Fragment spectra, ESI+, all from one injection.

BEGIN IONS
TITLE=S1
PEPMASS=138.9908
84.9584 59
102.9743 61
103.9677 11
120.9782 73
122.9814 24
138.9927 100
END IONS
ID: Reads as calcium adduct ion (CaCH7O5+). Estimated probability 0.79. tR 5.7 min.

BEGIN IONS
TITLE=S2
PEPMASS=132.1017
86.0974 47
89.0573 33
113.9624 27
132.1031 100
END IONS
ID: Ion C6H14NO2+, likely [M+H]+ of C6H13NO2; structure open. tR 5.7 min.

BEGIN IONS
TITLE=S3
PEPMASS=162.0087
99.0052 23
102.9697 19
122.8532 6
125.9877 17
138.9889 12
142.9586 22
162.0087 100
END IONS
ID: Reads as inorganic or metal-containing ion. A better scan would help confirm this. Estimated probability 0.69. tR 5.8 min.

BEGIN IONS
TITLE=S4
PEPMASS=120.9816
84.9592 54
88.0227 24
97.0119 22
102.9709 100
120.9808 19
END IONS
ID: Reads as inorganic or metal-containing ion. A better scan would help confirm this. Estimated probability 0.76. tR 6.1 min.

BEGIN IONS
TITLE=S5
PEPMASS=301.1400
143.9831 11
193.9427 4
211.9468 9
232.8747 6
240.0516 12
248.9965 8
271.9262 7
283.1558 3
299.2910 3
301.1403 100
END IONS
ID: Ion formula C16H22NaO4+; adduct and structure open. This ion alone may not settle the call. tR 6.3 min.

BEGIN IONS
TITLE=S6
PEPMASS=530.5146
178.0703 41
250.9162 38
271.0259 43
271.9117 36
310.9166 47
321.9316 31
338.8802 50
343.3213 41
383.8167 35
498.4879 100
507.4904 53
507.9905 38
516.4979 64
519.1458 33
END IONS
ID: Ion formula probably C32H68NO4+. Some main peaks are unassigned, so the spectrum may be mixed. tR 6.3 min.

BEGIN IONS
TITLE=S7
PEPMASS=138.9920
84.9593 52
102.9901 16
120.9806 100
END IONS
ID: Reads as inorganic or metal-containing ion. Estimated probability 0.80. tR 6.3 min.

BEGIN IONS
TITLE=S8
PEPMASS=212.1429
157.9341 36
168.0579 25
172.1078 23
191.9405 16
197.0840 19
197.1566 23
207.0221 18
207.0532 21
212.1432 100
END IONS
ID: Ion formula probably C15H18N+. A better scan would help confirm this. Some main peaks are unassigned, so the spectrum may be mixed. tR 6.4 min.

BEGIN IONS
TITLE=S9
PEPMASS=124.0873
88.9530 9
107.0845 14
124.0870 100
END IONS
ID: Ion formula probably C6H10N3+. A better scan would help confirm this. tR 6.4 min.

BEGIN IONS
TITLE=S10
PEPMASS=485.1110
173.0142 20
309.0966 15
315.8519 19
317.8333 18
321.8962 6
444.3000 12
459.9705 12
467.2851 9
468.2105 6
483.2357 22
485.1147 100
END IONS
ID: Ion formula probably C23H21F3N2NaO3S+. This ion alone may not settle the call. tR 7.0 min.

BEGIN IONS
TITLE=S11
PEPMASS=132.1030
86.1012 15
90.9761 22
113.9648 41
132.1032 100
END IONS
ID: Ion formula probably C6H14NO2+. A better scan would help confirm this. tR 7.0 min.

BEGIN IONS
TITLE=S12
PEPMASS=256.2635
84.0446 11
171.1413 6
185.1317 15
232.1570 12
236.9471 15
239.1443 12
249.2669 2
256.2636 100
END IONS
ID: Ion formula probably C16H34NO+. A better scan would help confirm this. tR 7.1 min.

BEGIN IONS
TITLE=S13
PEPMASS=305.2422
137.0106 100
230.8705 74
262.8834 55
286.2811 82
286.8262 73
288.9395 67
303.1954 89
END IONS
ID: Ion formula probably C18H34NaO2+. This ion alone may not settle the call. Some main peaks are unassigned, so the spectrum may be mixed. tR 7.5 min.

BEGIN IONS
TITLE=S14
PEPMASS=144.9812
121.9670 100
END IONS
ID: Reads as iron adduct ion (FeC3H7NO2+). A better scan would help confirm this. Estimated probability 0.93. tR 8.2 min.

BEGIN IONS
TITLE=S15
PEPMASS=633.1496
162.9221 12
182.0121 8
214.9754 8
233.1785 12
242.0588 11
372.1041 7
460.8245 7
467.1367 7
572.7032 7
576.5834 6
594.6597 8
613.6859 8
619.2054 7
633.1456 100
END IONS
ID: Ion formula probably C27H30NaO16+. A better scan would help confirm this. tR 8.2 min.

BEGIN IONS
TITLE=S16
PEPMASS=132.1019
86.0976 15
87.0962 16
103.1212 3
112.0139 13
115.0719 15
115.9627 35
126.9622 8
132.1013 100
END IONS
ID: Ion C6H14NO2+, likely [M+H]+ of C6H13NO2; structure open. tR 8.4 min.

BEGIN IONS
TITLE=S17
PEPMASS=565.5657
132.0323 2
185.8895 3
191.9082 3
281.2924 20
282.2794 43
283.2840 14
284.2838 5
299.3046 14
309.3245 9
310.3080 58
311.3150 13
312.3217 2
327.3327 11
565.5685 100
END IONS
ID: Likely N-[2-(hexadecanoylamino)ethyl]octadecanamide, CCCCCCCCCCCCCCCCCC(=O)NCCNC(=O)CCCCCCCCCCCCCCC or a close isomer (C36H72N2O2, [M+H]+). Estimated probability 0.72. tR 8.6 min.
Peak formulas, by exact mass: m/z 565.5685 C36H73N2O2+ (precursor) | m/z 310.3080 C20H40NO+ | m/z 309.3245 C20H41N2+ | m/z 299.3046 C18H39N2O+ | m/z 282.2794 C18H36NO+ | m/z 281.2924 C18H37N2+
Possible structures for C36H72N2O2 [M+H]+ (probability): N-[2-(hexadecanoylamino)ethyl]octadecanamide, CCCCCCCCCCCCCCCCCC(=O)NCCNC(=O)CCCCCCCCCCCCCCC: 0.72 | none of these: 0.28

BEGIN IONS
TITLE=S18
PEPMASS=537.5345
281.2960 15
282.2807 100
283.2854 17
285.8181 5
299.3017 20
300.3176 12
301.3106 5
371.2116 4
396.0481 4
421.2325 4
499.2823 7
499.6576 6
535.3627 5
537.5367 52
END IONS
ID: [M+H]+ of C34H68N2O2; a weak lead is N-[2-(hexadecanoylamino)ethyl]hexadecanamide, CCCCCCCCCCCCCCCC(=O)NCCNC(=O)CCCCCCCCCCCCCCC or something close to it. A better scan would help confirm this. Estimated probability 0.56. tR 8.8 min.
Peak formulas, by exact mass: m/z 537.5367 C34H69N2O2+ (precursor) | m/z 301.3106 C19H41O2+ | m/z 282.2807 C18H36NO+ | m/z 281.2960 C18H37N2+
Possible structures for C34H68N2O2 [M+H]+ (probability): N-[2-(hexadecanoylamino)ethyl]hexadecanamide, CCCCCCCCCCCCCCCC(=O)NCCNC(=O)CCCCCCCCCCCCCCC: 0.56 | 2-hexyl-N-[2-(2-hexyldecanoylamino)ethyl]decanamide, CCCCCCCCC(CCCCCC)C(=O)NCCNC(=O)C(CCCCCC)CCCCCCCC: 0.03 | none of these: 0.41

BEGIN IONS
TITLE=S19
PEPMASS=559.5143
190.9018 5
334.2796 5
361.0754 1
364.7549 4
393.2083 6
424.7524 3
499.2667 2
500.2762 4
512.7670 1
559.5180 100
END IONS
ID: Ion formula probably C34H68N2NaO2+. This ion alone may not settle the call. tR 8.8 min.

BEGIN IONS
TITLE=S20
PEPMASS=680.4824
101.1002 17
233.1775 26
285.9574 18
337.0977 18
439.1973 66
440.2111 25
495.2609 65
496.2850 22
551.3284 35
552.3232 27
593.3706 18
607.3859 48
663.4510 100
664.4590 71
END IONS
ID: Ion formula probably C42H67NO4P+. This ion alone may not settle the call. Estimated probability 0.86. tR 8.9 min.
Peak formulas, by exact mass: m/z 663.4510 C42H64O4P+ (NH3 lost) | m/z 607.3859 C38H56O4P+ (C4H11N lost) | m/z 593.3706 C37H54O4P+ (C5H13N lost) | m/z 552.3232 C33H47NO4P+ | m/z 551.3284 C34H48O4P+ | m/z 495.2609 C30H40O4P+

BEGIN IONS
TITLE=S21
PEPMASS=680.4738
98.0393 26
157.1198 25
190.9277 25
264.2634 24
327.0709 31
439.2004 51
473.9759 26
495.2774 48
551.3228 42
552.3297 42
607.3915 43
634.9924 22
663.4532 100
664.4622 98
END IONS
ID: Ion formula probably C42H67NO4P+. A better scan would help confirm this. tR 8.9 min.

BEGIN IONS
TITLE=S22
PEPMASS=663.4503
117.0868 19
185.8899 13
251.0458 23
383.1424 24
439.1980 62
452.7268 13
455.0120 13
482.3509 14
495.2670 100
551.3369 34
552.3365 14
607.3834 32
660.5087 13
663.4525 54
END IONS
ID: Ion C42H64O4P+, likely [M+H]+ of C42H63O4P; structure open. tR 8.9 min.

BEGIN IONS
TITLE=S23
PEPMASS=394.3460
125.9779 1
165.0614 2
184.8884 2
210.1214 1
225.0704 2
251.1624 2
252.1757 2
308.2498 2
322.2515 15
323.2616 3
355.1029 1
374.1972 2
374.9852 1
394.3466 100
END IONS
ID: Ion C28H44N+, likely [M+H]+ of C28H43N; structure open. Estimated probability 0.89. tR 9.0 min.
Peak formulas, by exact mass: m/z 394.3466 C28H44N+ (precursor) | m/z 322.2515 C23H32N+ (C5H12 lost) | m/z 252.1757 C18H22N+
Possible structures for C28H43N [M+H]+ (probability): DODPA, CC(C)(C)CC(C)(C)c1ccc(Nc2ccc(C(C)(C)CC(C)(C)C)cc2)cc1: 0.38 | none of these: 0.62

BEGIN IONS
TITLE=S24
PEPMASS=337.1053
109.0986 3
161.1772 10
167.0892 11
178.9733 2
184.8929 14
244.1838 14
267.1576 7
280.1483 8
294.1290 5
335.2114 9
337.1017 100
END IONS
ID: Ion formula probably C27H13+. Possibly formed in the source. tR 9.0 min.

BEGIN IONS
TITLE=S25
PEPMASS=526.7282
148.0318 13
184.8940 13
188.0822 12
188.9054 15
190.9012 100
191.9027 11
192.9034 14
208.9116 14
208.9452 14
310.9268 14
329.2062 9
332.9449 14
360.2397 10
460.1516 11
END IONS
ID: Reads as inorganic or metal-containing ion. A better scan would help confirm this. Estimated probability 0.75. tR 9.1 min.

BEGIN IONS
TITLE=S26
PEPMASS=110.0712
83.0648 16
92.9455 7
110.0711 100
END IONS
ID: Ion formula probably C5H8N3+. A better scan would help confirm this. tR 9.1 min.

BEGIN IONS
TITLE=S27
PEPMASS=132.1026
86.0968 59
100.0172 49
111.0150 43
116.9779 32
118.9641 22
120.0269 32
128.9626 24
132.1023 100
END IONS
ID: Ion C6H14NO2+, likely [M+H]+ of C6H13NO2; structure open. Some main peaks are unassigned, so the spectrum may be mixed. tR 9.2 min.

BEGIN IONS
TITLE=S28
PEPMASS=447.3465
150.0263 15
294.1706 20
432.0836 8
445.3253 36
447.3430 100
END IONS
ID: Ion formula probably C28H47O4+. A better scan would help confirm this. tR 9.2 min.

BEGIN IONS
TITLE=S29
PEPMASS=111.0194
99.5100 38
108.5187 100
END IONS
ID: Ion formula probably C2H8O3P+. A better scan would help confirm this. Some main peaks are unassigned, so the spectrum may be mixed. tR 9.2 min.

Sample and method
MS platform: maXis
Run type: blank
Method: C18 reverse phase, ESI positive, maXis
Title: Shiseido skin samples
Accession: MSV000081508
